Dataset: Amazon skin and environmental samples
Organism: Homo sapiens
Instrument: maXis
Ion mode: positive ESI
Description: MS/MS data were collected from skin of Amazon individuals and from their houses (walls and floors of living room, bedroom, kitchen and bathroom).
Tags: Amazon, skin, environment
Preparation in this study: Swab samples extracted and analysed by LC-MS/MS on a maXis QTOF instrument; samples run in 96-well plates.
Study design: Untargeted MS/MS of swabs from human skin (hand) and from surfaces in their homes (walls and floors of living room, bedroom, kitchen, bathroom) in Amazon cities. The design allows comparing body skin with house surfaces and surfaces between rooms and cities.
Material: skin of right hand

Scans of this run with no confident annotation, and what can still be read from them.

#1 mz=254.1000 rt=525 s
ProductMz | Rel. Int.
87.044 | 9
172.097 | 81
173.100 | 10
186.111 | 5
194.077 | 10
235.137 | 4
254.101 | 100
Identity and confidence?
Tentatively 2-[acetyl(2-acetyloxyethyl)amino]ethyl acetate, CC(=O)OCCN(CCOC(C)=O)C(C)=O (C10H17NO5, [M+Na]+). A better scan would help confirm this.
Candidates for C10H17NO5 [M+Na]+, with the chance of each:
  2-[acetyl(2-acetyloxyethyl)amino]ethyl acetate, CC(=O)OCCN(CCOC(C)=O)C(C)=O, p=54%
  none of these, p=46%
Peaks:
  m/z 254.101 C10H17NNaO5+ (precursor)
  m/z 172.097 C8H14NO3+ loss of C2H3NaO2
  m/z 87.044 C4H7O2+

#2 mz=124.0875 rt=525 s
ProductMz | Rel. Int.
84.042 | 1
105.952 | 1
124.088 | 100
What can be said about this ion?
Tentative composition C6H10N3+. A better scan would help confirm this.

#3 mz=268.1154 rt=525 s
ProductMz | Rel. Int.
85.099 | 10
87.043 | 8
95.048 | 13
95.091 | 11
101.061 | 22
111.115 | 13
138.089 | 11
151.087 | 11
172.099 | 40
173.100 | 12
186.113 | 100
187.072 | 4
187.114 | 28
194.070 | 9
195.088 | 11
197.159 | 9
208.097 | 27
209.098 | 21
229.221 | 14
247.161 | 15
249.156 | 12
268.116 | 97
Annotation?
Tentative composition C11H19NNaO5+. A better scan would help confirm this.

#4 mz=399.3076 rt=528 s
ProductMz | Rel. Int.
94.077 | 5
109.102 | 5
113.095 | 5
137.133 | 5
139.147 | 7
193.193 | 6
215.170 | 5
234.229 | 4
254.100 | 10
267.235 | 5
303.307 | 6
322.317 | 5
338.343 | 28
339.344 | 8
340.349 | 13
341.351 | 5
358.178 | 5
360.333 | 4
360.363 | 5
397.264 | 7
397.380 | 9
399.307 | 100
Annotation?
Small ions: 137.133 C10H17+, 109.102 C8H13+. No confident formula. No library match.

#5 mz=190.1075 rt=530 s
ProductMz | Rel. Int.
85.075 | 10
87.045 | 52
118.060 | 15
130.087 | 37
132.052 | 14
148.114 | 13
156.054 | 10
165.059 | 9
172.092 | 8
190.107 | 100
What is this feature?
The ion is C8H16NO4+.

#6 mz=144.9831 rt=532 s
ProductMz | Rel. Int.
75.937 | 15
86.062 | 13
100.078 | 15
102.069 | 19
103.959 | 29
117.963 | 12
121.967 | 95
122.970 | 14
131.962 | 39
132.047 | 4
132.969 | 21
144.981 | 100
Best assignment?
Likely iron adduct ion: FeC3H7NO2+.

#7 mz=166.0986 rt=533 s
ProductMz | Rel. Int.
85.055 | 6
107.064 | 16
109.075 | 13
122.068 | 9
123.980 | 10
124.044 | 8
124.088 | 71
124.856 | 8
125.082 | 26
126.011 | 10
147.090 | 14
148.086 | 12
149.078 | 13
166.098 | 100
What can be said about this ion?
Tentative composition C8H12N3O+. A better scan would help confirm this.

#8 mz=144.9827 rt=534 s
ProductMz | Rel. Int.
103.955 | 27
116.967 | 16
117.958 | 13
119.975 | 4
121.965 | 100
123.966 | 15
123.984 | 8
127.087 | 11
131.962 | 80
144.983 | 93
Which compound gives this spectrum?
Reads as inorganic or metal-containing ion.

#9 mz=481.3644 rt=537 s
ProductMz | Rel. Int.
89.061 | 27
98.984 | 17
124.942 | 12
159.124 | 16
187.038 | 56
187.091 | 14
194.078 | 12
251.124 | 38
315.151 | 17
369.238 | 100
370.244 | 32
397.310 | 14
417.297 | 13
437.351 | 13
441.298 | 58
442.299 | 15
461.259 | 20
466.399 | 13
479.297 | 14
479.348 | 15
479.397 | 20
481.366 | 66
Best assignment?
Small ions: 159.124 C6H15N4O+. No confident formula. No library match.

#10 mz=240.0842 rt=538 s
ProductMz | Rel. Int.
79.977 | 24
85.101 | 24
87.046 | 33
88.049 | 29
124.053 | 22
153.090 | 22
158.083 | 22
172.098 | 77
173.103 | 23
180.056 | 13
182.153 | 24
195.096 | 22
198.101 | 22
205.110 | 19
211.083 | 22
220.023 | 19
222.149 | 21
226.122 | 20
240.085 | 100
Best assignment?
Tentative composition C9H15NNaO5+. This ion alone may not settle the call.

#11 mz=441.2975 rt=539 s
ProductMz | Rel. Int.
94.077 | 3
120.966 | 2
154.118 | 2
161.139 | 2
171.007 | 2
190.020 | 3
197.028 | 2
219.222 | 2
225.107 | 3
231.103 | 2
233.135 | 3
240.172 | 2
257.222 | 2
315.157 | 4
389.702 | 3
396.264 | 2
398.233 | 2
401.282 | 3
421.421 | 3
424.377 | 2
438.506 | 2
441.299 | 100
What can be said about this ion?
[M+Na]+ of C26H42O4; a weak lead is Diisononyl phthalate, CC(C)CCCCCCOC(=O)c1ccccc1C(=O)OCCCCCCC(C)C or something close to it.

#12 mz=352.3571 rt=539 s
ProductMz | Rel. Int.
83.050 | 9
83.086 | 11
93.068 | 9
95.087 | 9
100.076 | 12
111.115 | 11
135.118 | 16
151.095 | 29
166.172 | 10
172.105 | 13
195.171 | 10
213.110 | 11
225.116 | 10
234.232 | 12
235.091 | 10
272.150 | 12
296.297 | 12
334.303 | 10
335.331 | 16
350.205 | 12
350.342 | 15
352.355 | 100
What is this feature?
The ion is C23H46NO+. A better scan would help confirm this.

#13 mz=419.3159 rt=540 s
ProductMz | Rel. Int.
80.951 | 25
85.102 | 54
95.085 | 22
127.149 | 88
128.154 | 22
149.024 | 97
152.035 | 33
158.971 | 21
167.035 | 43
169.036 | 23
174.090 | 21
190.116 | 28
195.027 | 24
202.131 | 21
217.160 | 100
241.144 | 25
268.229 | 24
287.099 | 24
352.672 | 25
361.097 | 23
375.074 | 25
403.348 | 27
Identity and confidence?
Likely formula C26H42O4 ([M+H]+, ion C26H43O4+). Much of the strong signal is not assigned to this ion.

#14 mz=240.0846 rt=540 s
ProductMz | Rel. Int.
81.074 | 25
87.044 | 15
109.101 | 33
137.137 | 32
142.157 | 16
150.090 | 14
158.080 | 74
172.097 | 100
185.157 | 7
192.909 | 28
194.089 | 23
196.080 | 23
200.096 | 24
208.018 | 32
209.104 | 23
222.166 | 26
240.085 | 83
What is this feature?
Tentative composition C9H15NNaO5+. This ion alone may not settle the call.

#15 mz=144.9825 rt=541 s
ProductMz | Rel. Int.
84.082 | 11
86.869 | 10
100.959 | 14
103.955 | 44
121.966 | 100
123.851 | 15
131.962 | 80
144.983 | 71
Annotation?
Reads as inorganic or metal-containing ion.

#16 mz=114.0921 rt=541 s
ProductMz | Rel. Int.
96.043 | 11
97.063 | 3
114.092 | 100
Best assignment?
The ion is C6H12NO+.

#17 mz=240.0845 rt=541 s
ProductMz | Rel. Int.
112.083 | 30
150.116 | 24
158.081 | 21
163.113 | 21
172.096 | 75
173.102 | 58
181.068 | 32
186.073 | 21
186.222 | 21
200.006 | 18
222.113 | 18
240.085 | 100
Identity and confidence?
Tentative composition C9H15NNaO5+. This ion alone may not settle the call.

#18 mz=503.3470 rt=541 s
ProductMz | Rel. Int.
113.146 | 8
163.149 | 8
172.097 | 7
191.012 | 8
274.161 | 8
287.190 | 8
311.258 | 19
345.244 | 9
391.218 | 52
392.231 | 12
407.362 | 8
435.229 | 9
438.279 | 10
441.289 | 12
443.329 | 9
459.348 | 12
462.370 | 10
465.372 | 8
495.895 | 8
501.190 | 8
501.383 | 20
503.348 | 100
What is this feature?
Small ions: 172.097 C8H14NO3+, 163.149 C12H19+. No confident formula. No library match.

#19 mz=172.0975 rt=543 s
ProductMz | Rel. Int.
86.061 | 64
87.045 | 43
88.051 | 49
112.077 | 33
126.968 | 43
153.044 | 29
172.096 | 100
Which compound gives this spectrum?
Likely formula C8H13NO3 ([M+H]+, ion C8H14NO3+). A better scan would help confirm this.
Peaks:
  m/z 172.096 C8H14NO3+ (precursor)
  m/z 112.077 C6H10NO+ loss of C2H4O2
  m/z 87.045 C4H7O2+ loss of C4H7NO
  m/z 86.061 C4H8NO+ loss of C4H6O2

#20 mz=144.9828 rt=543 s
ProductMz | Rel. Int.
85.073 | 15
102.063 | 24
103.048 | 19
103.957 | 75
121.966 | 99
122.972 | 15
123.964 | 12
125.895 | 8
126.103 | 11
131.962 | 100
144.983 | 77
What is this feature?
Likely iron adduct ion: FeC3H7NO2+. A better scan would help confirm this.

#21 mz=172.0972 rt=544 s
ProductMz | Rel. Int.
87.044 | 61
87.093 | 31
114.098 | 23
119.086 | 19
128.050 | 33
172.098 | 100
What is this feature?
The ion is C8H14NO3+.

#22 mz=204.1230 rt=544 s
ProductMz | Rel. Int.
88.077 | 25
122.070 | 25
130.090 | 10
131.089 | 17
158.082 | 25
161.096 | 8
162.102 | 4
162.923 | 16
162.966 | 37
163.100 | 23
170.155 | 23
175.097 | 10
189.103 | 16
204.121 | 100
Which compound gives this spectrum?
Precursor loses C2H6O to 158.082. Small ions: 158.082 C7H12NO3+. No confident formula. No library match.
